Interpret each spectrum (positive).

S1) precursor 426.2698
high at m/z 215.126 [C11H19O4+], 391.231 [C19H35O8+ (H2O + NH3 lost)].
mid at m/z 123.042, 125.093, 133.084, 176.048, 216.131, 259.156, 275.129, 287.129, 303.187, 409.248, 410.259, 424.243, 426.270 [precursor].
low at m/z 79.053 [C6H7+], 99.041, 153.088, 157.074, 197.120, 347.208, 409.203.
Annotation: Ion C19H40NO9+, likely [M+NH4]+ of C19H36O9; structure open. A better scan would help confirm this. tR 210 s.
Chance of each structure for C19H36O9 [M+NH4]+: O=C(O)CCCCCCCC(=O)OCCOCCOCCOCCOCCO (in silico) (17%); not listed (83%)

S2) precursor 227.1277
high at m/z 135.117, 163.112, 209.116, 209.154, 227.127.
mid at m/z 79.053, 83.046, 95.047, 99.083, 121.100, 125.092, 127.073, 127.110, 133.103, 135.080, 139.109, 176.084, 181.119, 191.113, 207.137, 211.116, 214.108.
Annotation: Composition C12H19O4+; not identified further. tR 211 s.

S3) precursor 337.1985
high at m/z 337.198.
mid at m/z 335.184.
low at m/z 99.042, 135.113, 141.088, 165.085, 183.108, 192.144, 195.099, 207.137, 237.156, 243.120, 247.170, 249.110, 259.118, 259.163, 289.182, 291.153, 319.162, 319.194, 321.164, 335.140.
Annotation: Best ion formula, uncertain: C17H30NaO5+. tR 211 s.

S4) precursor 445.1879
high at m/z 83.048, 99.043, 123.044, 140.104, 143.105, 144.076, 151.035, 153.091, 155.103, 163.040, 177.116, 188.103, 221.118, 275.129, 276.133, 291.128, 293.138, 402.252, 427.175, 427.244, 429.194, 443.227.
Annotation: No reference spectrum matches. No formula scored well. Precursor loses H2O to 427.175. Fragments with one fitting formula: 153.091 C9H13O2+, 144.076 C5H10N3O2+, 123.044 C7H7O2+. tR 211 s.

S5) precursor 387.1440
high at m/z 167.070 [C9H11O3+], 319.095 [C20H15O4+ (CH8O3 lost)], 337.107 [C20H17O5+ (CH6O2 lost)], 351.121 [C21H19O5+ (2 H2O lost)], 357.135, 369.135, 387.144 [precursor].
mid at m/z 143.107 [C8H15O2+], 155.105, 185.115, 191.073, 195.069, 215.070 [C13H11O3+], 249.090 [C17H13O2+], 290.093 [C19H14O3+•], 305.077, 307.092, 338.116, 339.122 [C20H19O5+ (CH4O2 lost)], 351.214, 351.252, 370.137.
Annotation: Best ion formula, uncertain: C21H23O7+. A better scan would help confirm this. tR 212 s.

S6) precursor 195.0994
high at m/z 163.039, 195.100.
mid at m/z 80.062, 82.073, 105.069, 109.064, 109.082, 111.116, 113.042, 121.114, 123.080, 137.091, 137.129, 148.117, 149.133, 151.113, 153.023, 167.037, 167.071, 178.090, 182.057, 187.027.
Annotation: Best ion formula, uncertain: C9H16NaO3+. A better scan would help confirm this. tR 212 s.

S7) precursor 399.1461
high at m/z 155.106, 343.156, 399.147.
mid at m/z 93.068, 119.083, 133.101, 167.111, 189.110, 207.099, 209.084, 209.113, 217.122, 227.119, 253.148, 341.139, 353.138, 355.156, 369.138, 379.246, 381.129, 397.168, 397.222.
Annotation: Tentatively Finafloxacin, N#Cc1c(N2CC3NCCOC3C2)c(F)cc2c(=O)c(C(=O)O)cn(C3CC3)c12 (C20H19FN4O4, [M+H]+). tR 212 s.

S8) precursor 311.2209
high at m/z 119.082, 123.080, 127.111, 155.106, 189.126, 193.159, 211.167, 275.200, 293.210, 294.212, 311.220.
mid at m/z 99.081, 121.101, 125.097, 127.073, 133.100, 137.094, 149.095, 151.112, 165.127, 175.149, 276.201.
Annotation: Composition C18H31O4+; not identified further. tR 213 s.

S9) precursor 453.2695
high at m/z 215.127 [C11H19O4+], 435.257 [C21H39O9+ (H2O lost)], 451.265.
mid at m/z 89.059 [C4H9O2+], 125.095 [C8H13O+], 133.085 [C6H13O3+], 216.131, 259.152 [C13H23O5+], 303.179 [C15H27O6+], 347.208, 436.261.
low at m/z 97.103, 151.111, 155.100, 165.091, 177.113, 197.118, 221.089, 235.122, 260.156, 335.183, 433.252.
Annotation: Ion C21H41O10+, likely [M+H]+ of C21H40O10; structure open. tR 214 s.
Chance of each structure for C21H40O10 [M+H]+: O=C(O)CCCCCCCC(=O)OCCOCCOCCOCCOCCOCCO (in silico) (20%); not listed (80%)

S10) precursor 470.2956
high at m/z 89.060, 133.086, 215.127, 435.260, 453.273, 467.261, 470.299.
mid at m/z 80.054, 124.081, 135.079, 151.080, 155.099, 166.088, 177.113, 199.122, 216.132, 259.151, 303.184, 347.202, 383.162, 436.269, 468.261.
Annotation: Composition C21H44NO10+; not identified further. A better scan would help confirm this. tR 215 s.

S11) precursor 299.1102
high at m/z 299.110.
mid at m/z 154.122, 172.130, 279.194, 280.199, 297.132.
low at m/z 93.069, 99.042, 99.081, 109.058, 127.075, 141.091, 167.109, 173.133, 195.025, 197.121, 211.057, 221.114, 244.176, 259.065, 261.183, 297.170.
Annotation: Best ion formula, uncertain: C12H20NaO7+. A better scan would help confirm this. tR 215 s.

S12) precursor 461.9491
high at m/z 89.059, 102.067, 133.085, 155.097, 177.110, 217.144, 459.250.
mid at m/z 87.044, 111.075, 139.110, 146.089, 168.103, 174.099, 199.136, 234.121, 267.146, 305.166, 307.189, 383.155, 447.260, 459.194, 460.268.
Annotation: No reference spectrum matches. No formula scored well. Fragments with one fitting formula: 89.059 C4H9O2+, 87.044 C4H7O2+. tR 216 s.

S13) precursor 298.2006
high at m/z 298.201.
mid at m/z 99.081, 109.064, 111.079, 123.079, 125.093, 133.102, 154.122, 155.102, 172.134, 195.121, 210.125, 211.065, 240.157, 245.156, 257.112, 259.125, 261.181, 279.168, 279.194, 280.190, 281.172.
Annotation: Best ion formula, uncertain: C16H28NO4+. tR 216 s.

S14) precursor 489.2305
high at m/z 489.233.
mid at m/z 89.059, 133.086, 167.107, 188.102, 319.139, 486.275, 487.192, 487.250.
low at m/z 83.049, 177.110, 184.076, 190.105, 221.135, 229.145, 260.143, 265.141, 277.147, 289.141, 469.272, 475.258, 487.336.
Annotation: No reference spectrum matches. No formula scored well. Fragments with one fitting formula: 89.059 C4H9O2+, 83.049 C5H7O+. tR 216 s.

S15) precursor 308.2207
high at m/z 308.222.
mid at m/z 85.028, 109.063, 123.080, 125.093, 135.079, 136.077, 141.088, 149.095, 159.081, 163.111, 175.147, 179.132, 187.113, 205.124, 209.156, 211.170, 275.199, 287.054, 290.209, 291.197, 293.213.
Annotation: Composition C18H30NO3+; not identified further. A better scan would help confirm this. tR 216 s.
